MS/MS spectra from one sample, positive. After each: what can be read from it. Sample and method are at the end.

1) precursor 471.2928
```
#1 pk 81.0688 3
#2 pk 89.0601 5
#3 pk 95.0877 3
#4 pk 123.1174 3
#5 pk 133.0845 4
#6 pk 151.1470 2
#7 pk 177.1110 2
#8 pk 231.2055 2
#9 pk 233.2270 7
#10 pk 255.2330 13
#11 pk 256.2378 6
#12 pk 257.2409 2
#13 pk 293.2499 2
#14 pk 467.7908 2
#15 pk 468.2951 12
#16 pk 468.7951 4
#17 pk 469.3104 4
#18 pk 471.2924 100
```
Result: By mass alone: 151.1470 C11H19+, 89.0601 C4H9O2+, 81.0688 C6H9+. Commonly read as 89.0601 (polyethylene glycol unit), though other structures fit. Retention time: 5.6 min.

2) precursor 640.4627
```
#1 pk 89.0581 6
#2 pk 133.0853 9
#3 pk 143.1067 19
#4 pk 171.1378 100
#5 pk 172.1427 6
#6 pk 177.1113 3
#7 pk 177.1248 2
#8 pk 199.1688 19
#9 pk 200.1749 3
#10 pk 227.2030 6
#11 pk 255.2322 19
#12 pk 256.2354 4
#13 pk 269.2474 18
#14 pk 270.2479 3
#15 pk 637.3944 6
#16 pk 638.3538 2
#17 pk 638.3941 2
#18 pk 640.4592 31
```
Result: Tentatively CCCCCCCC(=O)OCCOCCOCCOCCOCCOCCOCCOCCOC(=O)CCCCCCC or a related isomer (C32H62O11, [M+NH4]+). Likely class: Fatty Acyls. Confidence 0.52. Retention time: 5.9 min.
Candidates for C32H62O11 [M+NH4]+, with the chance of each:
- CCCCCCCC(=O)OCCOCCOCCOCCOCCOCCOCCOCCOC(=O)CCCCCCC (35%)
- CCCCCCCCCC(=O)OCCOCCOCCOCCOCCOCCOCCOCCOC(=O)CCCCC (32%)
- not listed (33%)
Peak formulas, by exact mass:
- m/z 133.0853 C6H13O3+
- m/z 143.1067 C8H15O2+
- m/z 171.1378 C10H19O2+
- m/z 199.1688 C12H23O2+
- m/z 255.2322 C16H31O2+
- m/z 269.2474 C17H33O2+
- m/z 640.4592 C32H66NO11+ precursor

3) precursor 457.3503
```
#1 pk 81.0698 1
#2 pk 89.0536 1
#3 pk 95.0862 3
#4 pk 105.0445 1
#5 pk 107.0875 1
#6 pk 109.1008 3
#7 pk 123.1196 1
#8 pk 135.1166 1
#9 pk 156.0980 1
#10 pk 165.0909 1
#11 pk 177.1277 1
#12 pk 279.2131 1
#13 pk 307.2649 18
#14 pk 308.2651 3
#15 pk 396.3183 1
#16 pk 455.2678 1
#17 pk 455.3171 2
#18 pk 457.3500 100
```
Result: By mass alone: 135.1166 C10H15+, 109.1008 C8H13+, 105.0445 C6H5N2+, 81.0698 C6H9+. Retention time: 6.2 min.

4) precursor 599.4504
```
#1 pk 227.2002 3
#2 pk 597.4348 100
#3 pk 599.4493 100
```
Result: Ion formula probably C32H64NaO8+. Another ion of the same compound would help confirm this. Retention time: 7.8 min.

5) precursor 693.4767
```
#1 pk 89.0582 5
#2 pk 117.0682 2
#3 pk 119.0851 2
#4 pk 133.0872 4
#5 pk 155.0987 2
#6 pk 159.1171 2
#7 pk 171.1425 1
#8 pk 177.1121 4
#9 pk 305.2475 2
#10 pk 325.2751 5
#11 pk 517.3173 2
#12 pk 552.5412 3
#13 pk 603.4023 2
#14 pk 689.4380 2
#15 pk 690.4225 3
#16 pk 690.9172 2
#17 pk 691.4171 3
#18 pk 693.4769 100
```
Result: By mass alone: 159.1171 C12H15+, 119.0851 C9H11+. Retention time: 5.3 min.

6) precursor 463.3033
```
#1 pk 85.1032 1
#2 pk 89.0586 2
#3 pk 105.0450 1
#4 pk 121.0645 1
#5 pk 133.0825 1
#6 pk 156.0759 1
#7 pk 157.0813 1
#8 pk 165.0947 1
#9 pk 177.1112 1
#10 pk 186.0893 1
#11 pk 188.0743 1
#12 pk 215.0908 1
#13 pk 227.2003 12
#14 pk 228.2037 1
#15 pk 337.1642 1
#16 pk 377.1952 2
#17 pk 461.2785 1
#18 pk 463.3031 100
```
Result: C25H44NaO6+; most likely C25H44O6 as [M+Na]+. No structure assigned. Likely class: Benzene and substituted derivatives. Another ion of the same compound would help confirm this. Confidence 0.90. Retention time: 5.1 min.
Peak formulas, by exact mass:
- m/z 121.0645 C8H9O+
- m/z 215.0908 C10H15O5+
- m/z 227.2003 C14H27O2+
- m/z 463.3031 C25H44NaO6+ precursor

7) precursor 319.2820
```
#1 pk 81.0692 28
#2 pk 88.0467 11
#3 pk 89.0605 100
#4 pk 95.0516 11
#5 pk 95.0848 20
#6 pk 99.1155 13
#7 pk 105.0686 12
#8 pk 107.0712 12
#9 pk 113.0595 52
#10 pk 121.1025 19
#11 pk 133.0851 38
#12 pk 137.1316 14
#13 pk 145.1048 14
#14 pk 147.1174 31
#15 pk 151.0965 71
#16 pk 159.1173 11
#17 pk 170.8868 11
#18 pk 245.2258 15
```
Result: Ion formula probably C18H39O4+. This scan alone may not settle the call. Retention time: 5.4 min.

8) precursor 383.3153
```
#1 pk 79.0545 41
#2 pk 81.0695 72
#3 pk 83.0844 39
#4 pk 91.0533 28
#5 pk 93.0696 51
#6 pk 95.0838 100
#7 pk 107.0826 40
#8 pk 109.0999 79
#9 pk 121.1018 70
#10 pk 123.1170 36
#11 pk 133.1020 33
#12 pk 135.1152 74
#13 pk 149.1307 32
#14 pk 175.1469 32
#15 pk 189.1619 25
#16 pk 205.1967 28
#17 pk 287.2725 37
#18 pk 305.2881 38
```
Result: C23H43O4+; most likely C23H42O4 as [M+H]+. No structure assigned. Retention time: 6.2 min.

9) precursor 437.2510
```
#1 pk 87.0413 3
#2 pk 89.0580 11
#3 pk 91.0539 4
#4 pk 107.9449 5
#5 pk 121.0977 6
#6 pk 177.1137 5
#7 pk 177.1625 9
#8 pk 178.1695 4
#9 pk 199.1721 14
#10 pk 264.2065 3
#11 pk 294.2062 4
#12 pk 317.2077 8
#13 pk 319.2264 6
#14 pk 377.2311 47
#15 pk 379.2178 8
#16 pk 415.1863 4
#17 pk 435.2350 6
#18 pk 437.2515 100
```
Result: By mass alone: 91.0539 C7H7+. Retention time: 4.5 min.

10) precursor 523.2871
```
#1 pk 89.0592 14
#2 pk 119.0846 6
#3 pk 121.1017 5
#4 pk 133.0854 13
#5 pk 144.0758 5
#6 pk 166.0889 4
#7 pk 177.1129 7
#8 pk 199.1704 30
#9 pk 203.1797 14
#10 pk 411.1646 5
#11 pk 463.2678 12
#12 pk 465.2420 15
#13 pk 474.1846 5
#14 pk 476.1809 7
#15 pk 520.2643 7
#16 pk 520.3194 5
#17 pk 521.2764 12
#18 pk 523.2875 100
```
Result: Ion formula probably C26H44NaO9+. Retention time: 4.4 min.

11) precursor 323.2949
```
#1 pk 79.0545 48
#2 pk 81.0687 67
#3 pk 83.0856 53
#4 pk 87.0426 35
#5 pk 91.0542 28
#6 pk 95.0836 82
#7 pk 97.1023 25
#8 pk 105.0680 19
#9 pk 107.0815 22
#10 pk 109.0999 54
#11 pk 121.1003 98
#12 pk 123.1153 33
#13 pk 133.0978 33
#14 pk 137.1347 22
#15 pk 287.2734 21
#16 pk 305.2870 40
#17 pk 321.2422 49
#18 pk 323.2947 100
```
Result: Composition C21H39O2+; not identified further. This scan alone may not settle the call. Retention time: 5.5 min.

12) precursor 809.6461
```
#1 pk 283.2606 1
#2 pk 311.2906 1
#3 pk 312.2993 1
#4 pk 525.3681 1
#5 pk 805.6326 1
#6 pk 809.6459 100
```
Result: Ion formula probably C46H90NaO9+. Another ion of the same compound would help confirm this. Retention time: 9.9 min.

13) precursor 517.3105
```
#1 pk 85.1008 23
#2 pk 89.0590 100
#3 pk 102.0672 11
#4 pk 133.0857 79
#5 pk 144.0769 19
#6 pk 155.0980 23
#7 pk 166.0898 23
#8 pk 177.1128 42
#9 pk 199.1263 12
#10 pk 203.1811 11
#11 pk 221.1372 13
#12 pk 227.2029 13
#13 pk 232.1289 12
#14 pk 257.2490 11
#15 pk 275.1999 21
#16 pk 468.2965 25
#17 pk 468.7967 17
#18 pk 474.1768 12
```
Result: By mass alone: 133.0857 C6H13O3+, 89.0590 C4H9O2+, 85.1008 C6H13+. Commonly read as 133.0857 (polyethylene glycol unit), 89.0590 (polyethylene glycol unit), though other structures fit. Retention time: 4.4 min.

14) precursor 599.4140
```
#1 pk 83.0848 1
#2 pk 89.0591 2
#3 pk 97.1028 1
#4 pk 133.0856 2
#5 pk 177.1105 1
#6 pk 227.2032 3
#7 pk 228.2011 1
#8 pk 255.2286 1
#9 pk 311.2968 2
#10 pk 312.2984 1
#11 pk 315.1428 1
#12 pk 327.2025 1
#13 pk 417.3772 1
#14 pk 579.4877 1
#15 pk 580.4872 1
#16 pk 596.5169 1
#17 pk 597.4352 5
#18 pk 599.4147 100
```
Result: Ion formula probably C33H59O9+. This scan alone may not settle the call. Retention time: 7.6 min.

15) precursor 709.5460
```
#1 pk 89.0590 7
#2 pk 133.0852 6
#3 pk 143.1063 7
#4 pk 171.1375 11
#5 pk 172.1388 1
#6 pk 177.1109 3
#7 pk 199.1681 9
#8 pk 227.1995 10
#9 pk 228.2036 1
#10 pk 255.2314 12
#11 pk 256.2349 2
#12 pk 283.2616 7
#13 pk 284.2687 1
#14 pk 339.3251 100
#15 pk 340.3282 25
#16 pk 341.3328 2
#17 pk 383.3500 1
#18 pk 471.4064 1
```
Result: Ion formula probably C38H77O11+. Another ion of the same compound would help confirm this. Confidence 0.54. Retention time: 7.7 min.
Peak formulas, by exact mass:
- m/z 143.1063 C8H15O2+
- m/z 171.1375 C10H19O2+
- m/z 199.1681 C12H23O2+
- m/z 227.1995 C14H27O2+
- m/z 255.2314 C16H31O2+
- m/z 283.2616 C18H35O2+
- m/z 339.3251 C22H43O2+

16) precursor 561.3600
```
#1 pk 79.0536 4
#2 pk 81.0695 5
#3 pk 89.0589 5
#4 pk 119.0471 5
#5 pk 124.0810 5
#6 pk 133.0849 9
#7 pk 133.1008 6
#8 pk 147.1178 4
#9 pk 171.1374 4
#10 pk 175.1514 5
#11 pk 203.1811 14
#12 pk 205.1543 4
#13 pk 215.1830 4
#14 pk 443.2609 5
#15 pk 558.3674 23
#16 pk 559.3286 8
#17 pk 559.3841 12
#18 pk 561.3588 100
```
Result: By mass alone: 133.1008 C10H13+, 89.0589 C4H9O2+, 81.0695 C6H9+, 79.0536 C6H7+. Commonly read as 89.0589 (polyethylene glycol unit), though other structures fit. Retention time: 4.7 min.

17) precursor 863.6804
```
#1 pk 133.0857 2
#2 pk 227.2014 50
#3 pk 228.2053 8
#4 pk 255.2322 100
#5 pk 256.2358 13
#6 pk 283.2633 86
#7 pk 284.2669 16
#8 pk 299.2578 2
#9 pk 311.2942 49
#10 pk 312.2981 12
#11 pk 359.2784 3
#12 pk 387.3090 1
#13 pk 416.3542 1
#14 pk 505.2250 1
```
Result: Ion formula probably C48H95O12+. Another ion of the same compound would help confirm this. Confidence 0.56. Retention time: 9.4 min.
Peak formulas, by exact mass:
- m/z 255.2322 C16H31O2+
- m/z 283.2633 C18H35O2+
- m/z 311.2942 C20H39O2+

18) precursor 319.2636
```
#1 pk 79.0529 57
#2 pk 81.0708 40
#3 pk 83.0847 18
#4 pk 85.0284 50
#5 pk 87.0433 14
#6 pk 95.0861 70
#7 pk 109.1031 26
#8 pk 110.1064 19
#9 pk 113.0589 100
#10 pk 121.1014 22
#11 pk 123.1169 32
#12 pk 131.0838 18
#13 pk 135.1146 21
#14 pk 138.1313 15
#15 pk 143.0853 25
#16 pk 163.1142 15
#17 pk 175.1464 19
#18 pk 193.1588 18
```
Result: Composition C21H35O2+; not identified further. Retention time: 6.0 min.

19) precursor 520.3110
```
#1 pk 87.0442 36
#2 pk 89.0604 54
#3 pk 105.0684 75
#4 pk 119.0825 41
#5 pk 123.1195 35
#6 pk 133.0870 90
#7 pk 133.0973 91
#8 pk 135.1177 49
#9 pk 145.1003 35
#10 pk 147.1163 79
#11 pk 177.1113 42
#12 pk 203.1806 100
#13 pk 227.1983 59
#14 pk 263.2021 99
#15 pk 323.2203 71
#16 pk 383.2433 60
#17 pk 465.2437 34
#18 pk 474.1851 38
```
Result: Ion formula probably C25H46NO10+. This scan alone may not settle the call. Retention time: 4.4 min.

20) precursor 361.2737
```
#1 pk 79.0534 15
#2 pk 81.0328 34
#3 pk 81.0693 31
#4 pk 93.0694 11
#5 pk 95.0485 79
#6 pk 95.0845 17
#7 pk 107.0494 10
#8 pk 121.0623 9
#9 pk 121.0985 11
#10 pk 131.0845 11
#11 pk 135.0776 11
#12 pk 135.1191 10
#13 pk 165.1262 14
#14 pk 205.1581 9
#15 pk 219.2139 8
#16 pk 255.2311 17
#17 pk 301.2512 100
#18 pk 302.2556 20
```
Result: Ion formula probably C23H37O3+. Confidence 0.78. Retention time: 6.0 min.
Peak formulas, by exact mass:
- m/z 79.0534 C6H7+
- m/z 81.0328 C5H5O+
- m/z 81.0693 C6H9+
- m/z 93.0694 C7H9+
- m/z 95.0485 C6H7O+
- m/z 95.0845 C7H11+
- m/z 107.0494 C7H7O+
- m/z 131.0845 C10H11+
- m/z 165.1262 C11H17O+
- m/z 205.1581 C14H21O+
- m/z 255.2311 C16H31O2+
- m/z 301.2512 C21H33O+ loss of C2H4O2

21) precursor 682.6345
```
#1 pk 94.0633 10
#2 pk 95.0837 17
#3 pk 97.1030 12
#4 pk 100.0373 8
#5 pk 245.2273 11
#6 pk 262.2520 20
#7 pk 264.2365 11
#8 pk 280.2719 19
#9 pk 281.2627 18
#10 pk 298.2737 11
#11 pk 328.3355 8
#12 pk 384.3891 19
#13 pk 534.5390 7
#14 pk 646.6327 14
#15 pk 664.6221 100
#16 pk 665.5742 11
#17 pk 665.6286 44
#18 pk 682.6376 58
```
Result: Mass differences fit H2O to 664.6221. Formula candidates: C42H84NO5+ 0.75. The first would be C42H83NO5 as [M+H]+. Under C42H84NO5+: assigned ions: 664.6221 C42H82NO4+, 298.2737 C18H36NO2+, 262.2520 C18H32N+. Retention time: 9.5 min.

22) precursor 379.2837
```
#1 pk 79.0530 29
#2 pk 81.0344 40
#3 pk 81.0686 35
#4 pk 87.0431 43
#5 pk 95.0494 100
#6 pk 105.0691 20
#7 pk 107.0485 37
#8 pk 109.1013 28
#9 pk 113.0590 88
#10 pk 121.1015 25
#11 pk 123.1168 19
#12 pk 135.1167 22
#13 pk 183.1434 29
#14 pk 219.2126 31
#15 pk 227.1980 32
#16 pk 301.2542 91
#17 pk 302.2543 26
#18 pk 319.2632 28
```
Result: C23H39O4+; most likely C23H38O4 as [M+H]+. No structure assigned. Confidence 0.84. Retention time: 6.0 min.
Candidates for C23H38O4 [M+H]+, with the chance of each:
- Persenone A, CCCCCC=CCC=CCCCCCC=CC(=O)CC(O)COC(C)=O (51%)
- not listed (49%)
Peak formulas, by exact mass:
- m/z 79.0530 C6H7+
- m/z 81.0686 C6H9+
- m/z 87.0431 C4H7O2+
- m/z 95.0494 C6H7O+
- m/z 105.0691 C8H9+
- m/z 107.0485 C7H7O+
- m/z 109.1013 C8H13+
- m/z 113.0590 C6H9O2+
- m/z 121.1015 C9H13+
- m/z 123.1168 C9H15+
- m/z 135.1167 C10H15+
- m/z 319.2632 C21H35O2+ loss of C2H4O2

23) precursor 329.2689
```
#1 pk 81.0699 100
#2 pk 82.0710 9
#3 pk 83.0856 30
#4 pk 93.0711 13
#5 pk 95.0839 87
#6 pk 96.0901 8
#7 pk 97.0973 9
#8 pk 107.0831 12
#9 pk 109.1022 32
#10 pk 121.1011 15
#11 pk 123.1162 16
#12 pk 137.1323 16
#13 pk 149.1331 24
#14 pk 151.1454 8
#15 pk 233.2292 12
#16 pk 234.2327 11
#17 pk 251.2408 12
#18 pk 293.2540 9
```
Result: Ion formula probably C19H37O4+. Another ion of the same compound would help confirm this. Retention time: 5.3 min.

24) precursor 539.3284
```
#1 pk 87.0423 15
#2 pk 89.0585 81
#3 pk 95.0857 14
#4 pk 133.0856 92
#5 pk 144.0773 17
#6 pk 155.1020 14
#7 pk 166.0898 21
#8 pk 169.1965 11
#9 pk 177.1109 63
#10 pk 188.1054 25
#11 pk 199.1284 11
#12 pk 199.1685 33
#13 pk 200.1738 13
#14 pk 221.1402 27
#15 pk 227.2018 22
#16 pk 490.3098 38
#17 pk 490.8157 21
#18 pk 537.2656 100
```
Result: By mass alone: 133.0856 C6H13O3+, 95.0857 C7H11+, 89.0585 C4H9O2+. Commonly read as 133.0856 (polyethylene glycol unit), 89.0585 (polyethylene glycol unit), though other structures fit. Retention time: 4.4 min.

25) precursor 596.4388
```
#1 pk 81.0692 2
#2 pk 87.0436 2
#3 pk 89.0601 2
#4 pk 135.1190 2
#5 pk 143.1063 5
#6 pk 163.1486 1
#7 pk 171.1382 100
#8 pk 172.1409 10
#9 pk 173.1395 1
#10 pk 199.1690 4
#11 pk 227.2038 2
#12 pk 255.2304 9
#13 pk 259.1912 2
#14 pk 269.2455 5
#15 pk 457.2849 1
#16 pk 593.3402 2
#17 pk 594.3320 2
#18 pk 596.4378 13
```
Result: [M+NH4]+ of C30H58O10; best candidate, uncertain: CCCCCCCC(=O)OCCOCCOCCOCCOCCOCCOCCOC(=O)CCCCCCC. Confidence 0.50. Retention time: 6.0 min.
Candidates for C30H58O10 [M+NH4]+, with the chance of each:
- CCCCCCCC(=O)OCCOCCOCCOCCOCCOCCOCCOC(=O)CCCCCCC (50%)
- CCCCCCCCCC(=O)OCCOCCOCCOCCOCCOCCOCCOC(=O)CCCCC (22%)
- CCCCCCCC(=O)OCCOCCOCCOCCOCCOCCOCCOC(=O)C(CC)CCCC (4%)
- not listed (24%)
Peak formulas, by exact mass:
- m/z 143.1063 C8H15O2+
- m/z 171.1382 C10H19O2+
- m/z 255.2304 C16H31O2+
- m/z 269.2455 C17H33O2+
- m/z 596.4378 C30H62NO10+ precursor

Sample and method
Organism or sample type: Homo sapiens
Acquired on: maXis
Study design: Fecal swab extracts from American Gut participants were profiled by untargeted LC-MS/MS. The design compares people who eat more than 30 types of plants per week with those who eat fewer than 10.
Extract: 90% ethanol-water
Material: feces (swab extract)
Title: AMG Veg 500 09222016
Repository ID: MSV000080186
